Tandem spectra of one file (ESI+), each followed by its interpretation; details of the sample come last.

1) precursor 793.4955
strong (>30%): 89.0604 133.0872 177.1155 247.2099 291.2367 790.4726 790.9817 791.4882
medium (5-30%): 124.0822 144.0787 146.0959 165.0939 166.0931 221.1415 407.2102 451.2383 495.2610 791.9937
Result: Low-mass fragments fit 89.0604 C4H9O2+. Often a marker: 89.0604 (polyethylene glycol unit); isomers are possible. Formula: undetermined. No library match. It comes off at 6.9 min.

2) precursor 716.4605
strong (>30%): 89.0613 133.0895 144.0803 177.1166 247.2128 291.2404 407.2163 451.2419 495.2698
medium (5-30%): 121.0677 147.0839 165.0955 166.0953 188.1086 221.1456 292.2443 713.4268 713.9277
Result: Low-mass fragments fit 89.0613 C4H9O2+. Often a marker: 89.0613 (polyethylene glycol unit); isomers are possible. Formula: undetermined. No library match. It comes off at 6.9 min.

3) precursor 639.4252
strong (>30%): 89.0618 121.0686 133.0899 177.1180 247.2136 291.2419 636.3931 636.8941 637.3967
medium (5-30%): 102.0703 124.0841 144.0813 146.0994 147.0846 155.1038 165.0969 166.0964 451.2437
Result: Low-mass fragments fit 89.0618 C4H9O2+. Often a marker: 89.0618 (polyethylene glycol unit); isomers are possible. Formula: undetermined. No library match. It comes off at 6.9 min.

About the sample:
Sample origin: Homo sapiens
Mass spectrometer: maXis
Preparation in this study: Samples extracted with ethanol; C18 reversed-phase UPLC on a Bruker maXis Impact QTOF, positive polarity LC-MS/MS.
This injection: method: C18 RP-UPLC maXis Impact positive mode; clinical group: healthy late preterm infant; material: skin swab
